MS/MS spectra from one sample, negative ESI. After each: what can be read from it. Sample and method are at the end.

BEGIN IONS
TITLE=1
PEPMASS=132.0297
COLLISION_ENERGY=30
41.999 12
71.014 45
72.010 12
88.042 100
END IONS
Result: Composition C4H6NO4-; not identified further. Retention 6.5 min.

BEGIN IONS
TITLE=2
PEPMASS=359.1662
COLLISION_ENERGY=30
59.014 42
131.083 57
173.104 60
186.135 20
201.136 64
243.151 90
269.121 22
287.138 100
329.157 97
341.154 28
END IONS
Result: Likely formula C13H24N6O6 ([M-H]-, ion C13H23N6O6-). Class: Polypeptides. A better scan would help confirm this. Confidence 0.92. Retention 6.6 min.
Annotated peaks: 329.157 C12H21N6O5- loss of CH2O; 269.121 C6H17N6O6- loss of C7H6; 201.136 C8H17N4O2-; 186.135 C7H16N5O-; 173.104 C6H13N4O2-; 131.083 C5H11N2O2-; 59.014 C2H3O2-

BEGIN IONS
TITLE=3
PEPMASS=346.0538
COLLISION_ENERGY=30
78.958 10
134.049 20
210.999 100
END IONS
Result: Composition C10H13N5O7P-; not identified further. Retention 6.6 min.

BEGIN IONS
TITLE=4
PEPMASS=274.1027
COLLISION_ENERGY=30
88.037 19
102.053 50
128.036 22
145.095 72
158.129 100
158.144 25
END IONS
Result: Composition C10H16N3O6-; not identified further. A better scan would help confirm this. Retention 6.7 min.

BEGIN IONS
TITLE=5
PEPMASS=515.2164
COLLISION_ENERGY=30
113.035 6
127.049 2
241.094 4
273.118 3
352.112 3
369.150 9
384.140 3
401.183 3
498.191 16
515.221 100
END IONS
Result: Precursor loses NH3 to 498.191. By mass alone: 113.035 C4H5N2O2-. Retention 6.7 min.

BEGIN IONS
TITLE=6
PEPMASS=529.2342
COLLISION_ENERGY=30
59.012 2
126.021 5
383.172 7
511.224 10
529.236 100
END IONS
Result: Tentative composition C20H33N8O9-. A better scan would help confirm this. Confidence 0.72. Retention 6.7 min.
Annotated peaks: 529.236 C20H33N8O9- precursor; 511.224 C20H31N8O8- loss of H2O

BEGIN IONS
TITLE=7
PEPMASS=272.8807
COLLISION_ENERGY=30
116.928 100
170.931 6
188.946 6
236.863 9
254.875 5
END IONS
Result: Likely inorganic or metal-containing ion. A better scan would help confirm this. Confidence 0.78. Retention 6.7 min.

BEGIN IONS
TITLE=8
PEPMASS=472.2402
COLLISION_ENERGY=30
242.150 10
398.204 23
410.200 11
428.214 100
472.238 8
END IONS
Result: No annotation. Retention 6.7 min.

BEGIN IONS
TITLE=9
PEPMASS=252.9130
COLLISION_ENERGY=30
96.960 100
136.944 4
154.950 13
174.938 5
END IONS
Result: Likely inorganic or metal-containing ion. A better scan would help confirm this. Confidence 0.78. Retention 6.8 min.

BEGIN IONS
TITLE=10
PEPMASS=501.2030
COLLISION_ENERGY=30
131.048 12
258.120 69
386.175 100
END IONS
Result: Composition C18H29N8O9-; not identified further. A better scan would help confirm this. Retention 6.8 min.

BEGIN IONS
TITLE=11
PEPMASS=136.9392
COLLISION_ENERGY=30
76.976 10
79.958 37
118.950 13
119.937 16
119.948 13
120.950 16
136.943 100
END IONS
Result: Likely inorganic or metal-containing ion. Confidence 0.80. Retention 6.8 min.

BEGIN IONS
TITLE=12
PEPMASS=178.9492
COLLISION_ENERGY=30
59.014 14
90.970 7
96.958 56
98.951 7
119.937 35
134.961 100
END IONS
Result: Likely inorganic or metal-containing ion. Confidence 0.80. Retention 6.8 min.

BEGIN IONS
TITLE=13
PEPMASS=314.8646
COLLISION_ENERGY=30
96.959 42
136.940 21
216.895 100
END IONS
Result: Likely inorganic or metal-containing ion. Confidence 0.80. Retention 6.8 min.

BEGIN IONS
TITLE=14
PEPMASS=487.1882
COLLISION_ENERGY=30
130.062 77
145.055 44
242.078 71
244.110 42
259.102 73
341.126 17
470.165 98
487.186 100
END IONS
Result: Candidate ion formulas, none certain: C17H35N4O8S2-, score 0.10. Retention 6.8 min.

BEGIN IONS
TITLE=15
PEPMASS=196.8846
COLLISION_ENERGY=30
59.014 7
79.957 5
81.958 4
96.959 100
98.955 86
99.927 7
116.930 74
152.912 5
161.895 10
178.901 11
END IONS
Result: Likely inorganic or metal-containing ion. Confidence 0.80. The spectrum may be mixed. Retention 6.9 min.

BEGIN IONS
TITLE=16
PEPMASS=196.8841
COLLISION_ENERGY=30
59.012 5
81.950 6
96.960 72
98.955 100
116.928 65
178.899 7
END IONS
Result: Likely inorganic or metal-containing ion. Confidence 0.80. Retention 6.9 min.

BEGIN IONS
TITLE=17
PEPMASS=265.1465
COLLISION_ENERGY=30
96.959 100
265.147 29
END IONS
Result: Likely Dodecyl sulfate, CCCCCCCCCCCCOS(=O)(=O)O or a close isomer (C12H26O4S, [M-H]-). Class: Organic sulfuric acids and derivatives. Confidence 0.72. Retention 6.9 min.
Possible structures for C12H26O4S [M-H]- (probability): Dodecyl sulfate, CCCCCCCCCCCCOS(=O)(=O)O (0.40); other (0.60)
Annotated peaks: 265.147 C12H25O4S- precursor; 96.959 HO4S-

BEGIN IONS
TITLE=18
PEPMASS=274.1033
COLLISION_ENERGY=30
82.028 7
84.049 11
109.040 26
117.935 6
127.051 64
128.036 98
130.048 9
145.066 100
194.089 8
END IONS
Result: Likely gamma-Glutamylglutamine, NC(=O)CCC(NC(=O)CCC(N)C(=O)O)C(=O)O (C10H17N3O6, [M-H]-). Class: Carboxylic acids and derivatives. Confidence 0.79. Retention 7.0 min.
Possible structures for C10H17N3O6 [M-H]- (probability): gamma-Glutamylglutamine, NC(=O)CCC(NC(=O)CCC(N)C(=O)O)C(=O)O (0.79); other (0.21)
Annotated peaks: 128.036 C5H6NO3-; 127.051 C5H7N2O2-; 109.040 C5H5N2O-

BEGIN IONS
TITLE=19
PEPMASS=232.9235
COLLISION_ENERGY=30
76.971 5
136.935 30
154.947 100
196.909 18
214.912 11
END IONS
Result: Likely inorganic or metal-containing ion. Confidence 0.80. The spectrum may be mixed. Retention 7.0 min.

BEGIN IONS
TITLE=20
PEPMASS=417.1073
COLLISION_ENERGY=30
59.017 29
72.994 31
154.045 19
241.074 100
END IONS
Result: Precursor loses C6H8O6 to 241.074. By mass alone: 72.994 C2HO3-. Retention 7.0 min.

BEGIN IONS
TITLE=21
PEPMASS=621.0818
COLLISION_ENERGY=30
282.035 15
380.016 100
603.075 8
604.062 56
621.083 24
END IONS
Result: Tentative composition C17H27N4O17P2-. Confidence 0.66. Retention 7.1 min.
Annotated peaks: 621.083 C17H27N4O17P2- precursor; 604.062 C17H24N3O17P2- loss of NH3; 603.075 C17H25N4O16P2- loss of H2O

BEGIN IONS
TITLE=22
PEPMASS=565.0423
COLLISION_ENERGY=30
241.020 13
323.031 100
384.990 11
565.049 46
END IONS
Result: Tentatively Uridine diphosphate glucose, O=c1nc(O)ccn1C1OC(COP(=O)(O)OP(=O)(O)OC2OC(CO)C(O)C(O)C2O)C(O)C1O or a related isomer (C15H24N2O17P2, [M-H]-). Confidence 0.59. Retention 7.1 min.
Possible structures for C15H24N2O17P2 [M-H]- (probability): Uridine diphosphate glucose, O=c1nc(O)ccn1C1OC(COP(=O)(O)OP(=O)(O)OC2OC(CO)C(O)C(O)C2O)C(O)C1O (0.59); O=c1ccn(C2OC(COP(=O)(O)OP(=O)(O)OC3OC(C(O)CO)C(O)C3O)C(O)C2O)c(=O)[nH]1 (0.06); COP(=O)(OC1OC(n2ccc(=O)[nH]c2=O)C(O)C1O)OP(=O)(O)OC1OC(CO)C(O)C(O)C1O (0.06); O=CC(O)C(O)C(O)C(CO)OP(=O)(OCC1OC(n2ccc(=O)[nH]c2=O)C(O)C1O)OP(=O)(O)O (0.05); O=c1ccn(C2OC(COP(=O)(O)OP(=O)(O)OCC3(O)OC(CO)C(O)C3O)C(O)C2O)c(=O)[nH]1 (0.04); other (0.20)

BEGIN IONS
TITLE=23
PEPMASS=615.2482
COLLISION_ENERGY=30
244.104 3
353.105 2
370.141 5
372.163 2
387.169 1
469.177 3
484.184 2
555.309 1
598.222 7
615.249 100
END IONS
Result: Tentative composition C36H34F3N2O4-. Confidence 0.53. Retention 7.1 min.
Possible structures for C36H35F3N2O4 [M-H]- (probability): COC(CNCCOC(=O)c1ccc(CCNC(=O)CC2c3ccccc3-c3ccccc32)cc1)c1cccc(C(F)(F)F)c1 (0.46); other (0.54)
Annotated peaks: 615.249 C36H34F3N2O4- precursor; 598.222 C36H31F3NO4- loss of NH3

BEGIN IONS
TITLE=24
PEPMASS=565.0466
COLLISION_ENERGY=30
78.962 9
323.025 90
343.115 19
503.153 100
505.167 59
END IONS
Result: Composition C15H23N2O17P2-; not identified further. Retention 7.1 min.

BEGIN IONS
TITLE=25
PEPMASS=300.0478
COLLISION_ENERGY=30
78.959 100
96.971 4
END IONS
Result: Tentative composition C8H15NO9P-. Confidence 0.54. Retention 7.1 min.
Possible structures for C8H16NO9P [M-H]- (probability): N-Acetyl-glucosamine 1-phosphate, CC(=O)NC1C(OP(=O)(O)O)OC(CO)C(O)C1O (0.15); other (0.85)
Annotated peaks: 78.959 O3P-

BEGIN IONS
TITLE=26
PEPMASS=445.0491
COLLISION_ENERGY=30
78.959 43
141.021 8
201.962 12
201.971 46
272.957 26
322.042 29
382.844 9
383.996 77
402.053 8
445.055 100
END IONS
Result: Composition C11H19N4O11P2-; not identified further. Retention 7.2 min.

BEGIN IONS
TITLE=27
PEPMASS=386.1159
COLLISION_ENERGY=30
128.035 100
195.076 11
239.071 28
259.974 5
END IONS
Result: Tentative composition C15H20N3O9-. Confidence 0.81. Retention 7.3 min.
Annotated peaks: 239.071 C13H9N3O2-•; 128.035 C5H6NO3-

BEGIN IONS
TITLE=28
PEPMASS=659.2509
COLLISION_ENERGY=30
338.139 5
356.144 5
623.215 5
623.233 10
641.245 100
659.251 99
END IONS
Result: Likely formula C26H40N6O14 ([M-H]-, ion C26H39N6O14-). Confidence 0.77. Retention 7.3 min.
Annotated peaks: 659.251 C26H39N6O14- precursor; 641.245 C26H37N6O13- loss of H2O; 623.233 C26H35N6O12- loss of 2 H2O

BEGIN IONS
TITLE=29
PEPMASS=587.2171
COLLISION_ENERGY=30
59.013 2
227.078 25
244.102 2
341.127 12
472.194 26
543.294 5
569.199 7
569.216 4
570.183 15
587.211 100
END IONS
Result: Candidate ion formulas, none certain: C36H31N2O6-, score 0.09. By mass alone: 59.013 C2H3O2-. Retention 7.3 min.

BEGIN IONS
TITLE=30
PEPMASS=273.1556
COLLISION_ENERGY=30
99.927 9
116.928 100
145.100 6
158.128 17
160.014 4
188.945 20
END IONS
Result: Tentative composition C11H21N4O4-. This spectrum alone may not be enough to confirm it. Some main peaks are unassigned, so the spectrum may be mixed. The spectrum may be mixed. Retention 7.3 min.

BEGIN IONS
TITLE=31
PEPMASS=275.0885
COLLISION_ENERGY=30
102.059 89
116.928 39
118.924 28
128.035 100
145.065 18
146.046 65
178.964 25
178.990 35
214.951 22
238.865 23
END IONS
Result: Composition C10H15N2O7-; not identified further. A better scan would help confirm this. Some main peaks are unassigned, so the spectrum may be mixed. Retention 7.4 min.

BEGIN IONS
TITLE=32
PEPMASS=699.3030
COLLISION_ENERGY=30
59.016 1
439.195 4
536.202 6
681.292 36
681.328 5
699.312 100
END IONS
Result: Candidate ion formulas, none certain: C37H47O13-, score 0.51; C36H48N2O10P-, score 0.08. The first would be C37H48O13 as [M-H]-. Under C37H47O13-: fragment formulas: 681.292 C37H45O12-, 439.195 C22H31O9-. Precursor loses H2O to 681.292. Retention 7.4 min.

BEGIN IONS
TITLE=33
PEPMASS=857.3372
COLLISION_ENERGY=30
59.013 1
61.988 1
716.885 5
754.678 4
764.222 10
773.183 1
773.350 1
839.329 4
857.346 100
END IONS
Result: Precursor loses H2O to 839.329. By mass alone: 59.013 C2H3O2-. Retention 7.7 min.

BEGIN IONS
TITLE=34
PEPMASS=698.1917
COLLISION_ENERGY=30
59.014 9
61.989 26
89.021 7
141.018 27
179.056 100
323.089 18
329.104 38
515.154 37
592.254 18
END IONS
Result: Candidate ion formulas, none certain: C31H40NO13S2-, score 0.08. By mass alone: 59.014 C2H3O2-. Retention 7.8 min.

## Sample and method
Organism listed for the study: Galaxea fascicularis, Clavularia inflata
Mass spectrometer: ABI Sciex 6600 TripleTOF
Method: HILIC, negative mode
Treatment: control (27 °C)
Time: 72 h
Material: whole coral holobiont
Sample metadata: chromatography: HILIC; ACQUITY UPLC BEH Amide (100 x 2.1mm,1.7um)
Project: Lineage-Specific Thermal Tolerance Mechanisms in Stony and Soft Corals: Insights from Photophysiology and Metabolomics
Repository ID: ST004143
